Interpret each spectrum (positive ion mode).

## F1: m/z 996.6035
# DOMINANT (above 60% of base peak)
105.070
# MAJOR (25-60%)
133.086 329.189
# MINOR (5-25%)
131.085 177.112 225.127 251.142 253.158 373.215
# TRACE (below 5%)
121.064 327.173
Fragments with one fitting formula: 131.085 C10H11+, 105.070 C8H9+. tR 18.0 min.

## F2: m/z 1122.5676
# DOMINANT (above 60% of base peak)
673.470 859.518 [C48H75O13+]
# MAJOR (25-60%)
473.275 [C24H41O9+] 487.401 [C28H55O6+] 659.420 [C31H63O14+] 1045.632
# MINOR (5-25%)
287.224 [C19H29NO+•] 301.243 801.583 [C48H81O9+] 845.537 [C48H77O12+] 987.586 [C51H87O18+] 1087.682
Tentative composition C53H88NO24+. tR 13.4 min.
Structure candidates for C53H84O24 [M+NH4]+, most likely first: Camellidin II, CC1(C)CCC2C(=O)CC3(C)C(=CCC4C5(C)CCC(OC6OC(C(=O)O)C(O)C(OC7OC(CO)C(O)C(O)C7OC7OC(CO)C(O)C(O)C7O)C6OC6OC(CO)C(O)C(O)C6O)C(C)(C)C5CCC43C)C2(O)C1: 9% | Camellioside a, CC1(C)CCC2(O)C(=O)CC3(C)C(=CCC4C5(C)CCC(OC6OC(C(=O)O)C(O)C(OC7OC(CO)C(O)C(O)C7OC7OC(CO)C(O)C(O)C7O)C6OC6OC(CO)C(O)C(O)C6O)C(C)(C)C5CCC43C)C2C1: 8% | Saponarioside L, CC1(C)CCC2(C(=O)OC3OC(COC4OC(CO)C(O)C(O)C4O)C(O)C(OC4OC(CO)C(O)C(O)C4O)C3O)CCC3(C)C(=CCC4C5(C)CCC(OC6OCC(O)C(O)C6O)C(C)(C(=O)O)C5CCC43C)C2C1: 8% | CC1(C)CCC2(C(=O)OC3OC(COC4OC(CO)C(O)C(O)C4OC4OC(CO)C(O)C(O)C4O)C(O)C(O)C3O)CCC3(C)C(=CCC4C5(C)CCC(OC6OCC(O)C(O)C6O)C(C)(C(=O)O)C5CCC43C)C2C1: 4% | something else: 71%

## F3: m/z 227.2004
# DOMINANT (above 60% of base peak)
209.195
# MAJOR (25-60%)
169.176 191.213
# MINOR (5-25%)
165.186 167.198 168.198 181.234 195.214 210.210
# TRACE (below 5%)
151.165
Tentative composition C14H27O2+. Much of the strong signal is not assigned to this ion. tR 18.1 min.

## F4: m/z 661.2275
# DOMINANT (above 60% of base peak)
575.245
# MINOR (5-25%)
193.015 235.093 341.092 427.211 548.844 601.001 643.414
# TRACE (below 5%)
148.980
Tentative composition C36H37O12+. This scan alone may not settle the call. Much of the strong signal is not assigned to this ion. tR 16.7 min.

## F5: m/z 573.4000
# DOMINANT (above 60% of base peak)
105.070 [C8H9+] 133.086 291.231 [C19H31O2+]
# MAJOR (25-60%)
121.065 [C8H9O+] 165.091 [C10H13O2+] 247.205 [C17H27O+]
# MINOR (5-25%)
147.080 [C10H11O+] 149.096 [C10H13O+] 177.112 209.117 [C12H17O3+] 273.220 [C19H29O+]
# TRACE (below 5%)
131.070 [C6H11O3+] 163.111 [C11H15O+] 225.127 [C16H17O+]
Tentatively CCCCCCCCCc1ccc(OCCOCCOCCOCCOCCOCCOCCOCCO)cc1 or a related isomer (C31H56O9, [M+H]+). Class: Phenol ethers. tR 17.7 min.
Structure candidates for C31H56O9 [M+H]+, most likely first: CCCCCCCCCc1ccc(OCCOCCOCCOCCOCCOCCOCCOCCO)cc1: 32% | CCCCCCC(C)(C)c1ccc(OCCOCCOCCOCCOCCOCCOCCOCCO)cc1: 3% | CCC(C)CCC(CC)c1ccc(OCCOCCOCCOCCOCCOCCOCCOCCO)cc1: 3% | something else: 62%

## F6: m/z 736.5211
# DOMINANT (above 60% of base peak)
103.039 [C4H7O3+]
# MAJOR (25-60%)
121.064 [C8H9O+] 133.086 [C6H13O3+] 261.220 [C18H29O+] 305.246 [C20H33O2+]
# MINOR (5-25%)
135.080 [C9H11O+] 147.080 [C10H11O+] 149.095 [C10H13O+] 163.111 [C11H15O+] 165.091 [C10H13O2+] 177.112 [C8H17O4+] 247.205 [C17H27O+] 291.231 [C19H31O2+]
# TRACE (below 5%)
131.070 [C6H11O3+] 147.065 [C6H11O4+]
Likely formula C38H70O12 ([M+NH4]+, ion C38H74NO12+). tR 18.4 min.
Structure candidates for C38H70O12 [M+NH4]+, most likely first: CCCCCCCCCCc1ccc(OCCOCCOCCOCCOCCOCCOCCOCCOCCOCCOCCO)cc1 (in silico): 21% | something else: 79%

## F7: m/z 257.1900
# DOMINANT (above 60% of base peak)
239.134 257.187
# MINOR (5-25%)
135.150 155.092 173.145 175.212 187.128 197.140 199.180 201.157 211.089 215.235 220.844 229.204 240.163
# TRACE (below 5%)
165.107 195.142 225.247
Losses from the precursor: NH3 to 240.163. tR 17.0 min.

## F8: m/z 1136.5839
# DOMINANT (above 60% of base peak)
873.538 1059.629
# MAJOR (25-60%)
301.134 487.274 [C21H43O12+] 673.383 687.528 859.492 [C40H75O19+] 1001.571 [C51H85O19+]
# MINOR (5-25%)
287.132 [C10H23O9+] 473.265 [C31H37O4+] 501.298 [C33H41O4+] 701.540 801.524 [C39H77O16+] 815.567 987.556 1119.711
# TRACE (below 5%)
659.457 [C32H67O13+]
Tentative composition C54H90NO24+. tR 14.1 min.

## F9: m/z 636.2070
# DOMINANT (above 60% of base peak)
149.023 [C8H5O3+] 193.049 [C10H9O4+] 619.180 [C33H31O12+ (NH3 lost)]
# MAJOR (25-60%)
533.107 [C28H21O11+]
# MINOR (5-25%)
199.075 [C13H11O2+] 217.085 [C13H13O3+] 261.112 [C15H17O4+] 341.065 [C18H13O7+] 359.075 [C18H15O8+] 385.091 [C20H17O8+]
# TRACE (below 5%)
453.153 [C25H25O8+]
Likely formula C33H30O12 ([M+NH4]+, ion C33H34NO12+). tR 13.6 min.

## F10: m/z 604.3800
# DOMINANT (above 60% of base peak)
177.127 [C12H17O+] 207.101 [C12H15O3+] 263.163 [C16H23O3+]
# MINOR (5-25%)
103.039 [C4H7O3+] 121.064 [C8H9O+] 133.086 163.075 [C10H11O2+] 200.237 [C13H30N+] 219.137 [C14H19O2+] 247.205 [C17H27O+]
# TRACE (below 5%)
277.216 [C18H29O2+]
[M+NH4]+ of C34H50O8; probably Cc1cc(CCC(=O)OCCOCCOCCOC(=O)CCc2cc(C)c(O)c(C(C)(C)C)c2)cc(C(C)(C)C)c1O or a near isomer. Class: Benzene and substituted derivatives. tR 17.3 min.
Structure candidates for C34H50O8 [M+NH4]+, most likely first: Cc1cc(CCC(=O)OCCOCCOCCOC(=O)CCc2cc(C)c(O)c(C(C)(C)C)c2)cc(C(C)(C)C)c1O: 41% | something else: 59%

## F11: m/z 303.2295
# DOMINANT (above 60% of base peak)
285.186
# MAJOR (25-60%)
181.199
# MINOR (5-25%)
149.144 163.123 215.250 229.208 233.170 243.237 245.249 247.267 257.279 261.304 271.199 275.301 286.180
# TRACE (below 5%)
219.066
Tentative composition C18H32NaO2+. Another ion of the same compound would help confirm this. tR 13.5 min.

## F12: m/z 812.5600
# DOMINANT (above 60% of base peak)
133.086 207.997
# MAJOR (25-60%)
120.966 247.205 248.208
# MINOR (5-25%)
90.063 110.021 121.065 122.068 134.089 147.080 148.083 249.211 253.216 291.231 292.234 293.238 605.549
Tentative composition C41H80NO14+. What was isolated is the M+2 isotope of that ion. tR 16.6 min.

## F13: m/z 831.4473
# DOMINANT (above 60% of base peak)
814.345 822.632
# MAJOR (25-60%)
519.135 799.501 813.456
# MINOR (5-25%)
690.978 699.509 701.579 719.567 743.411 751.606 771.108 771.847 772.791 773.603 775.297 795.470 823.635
Tentative composition C40H67N2O16+. Another ion of the same compound would help confirm this. Much of the strong signal is not assigned to this ion. tR 12.4 min.

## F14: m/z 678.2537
# DOMINANT (above 60% of base peak)
149.023 [C8H5O3+] 661.226 [C36H37O12+ (NH3 lost)]
# MAJOR (25-60%)
133.086 [C6H13O3+] 193.049 [C10H9O4+] 235.096 [C13H15O4+]
# MINOR (5-25%)
121.065 [C8H9O+] 135.080 [C9H11O+] 165.091 [C10H13O2+] 177.112 [C8H17O4+] 199.075 [C13H11O2+] 217.085 [C13H13O3+] 247.205 [C17H27O+] 291.231 [C19H31O2+] 341.065 [C18H13O7+] 359.075 [C18H15O8+] 401.122 [C21H21O8+] 427.138 [C23H23O8+] 575.153 [C31H27O11+]
Likely formula C36H36O12 ([M+NH4]+, ion C36H40NO12+). tR 17.9 min.
Structure candidates for C36H36O12 [M+NH4]+, most likely first: CC1(C)COC(=O)c2ccc(cc2)C(=O)OCCOC(=O)c2ccc(cc2)C(=O)OCC(C)(C)COC(=O)c2ccc(cc2)C(=O)OC1 (in silico): 6% | CC1(C)COC(=O)c2cccc(c2)C(=O)OCCOC(=O)c2cccc(c2)C(=O)OCC(C)(C)COC(=O)c2cccc(c2)C(=O)OC1 (in silico): 5% | something else: 89%

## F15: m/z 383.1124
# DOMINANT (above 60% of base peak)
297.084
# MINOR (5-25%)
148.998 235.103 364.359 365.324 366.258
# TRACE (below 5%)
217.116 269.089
Tentative formulas, best first: C19H19ClF3N2O+, score 0.21. tR 15.1 min.

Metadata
Source: Homo sapiens
MS platform: LTQ Orbitrap Velos
Sample: method: lipidomics LC-MS/MS, HSST3 column, positive mode; treatment: icMERS-CoV infection; material: primary lung fibroblasts; time: 12 h
Dataset: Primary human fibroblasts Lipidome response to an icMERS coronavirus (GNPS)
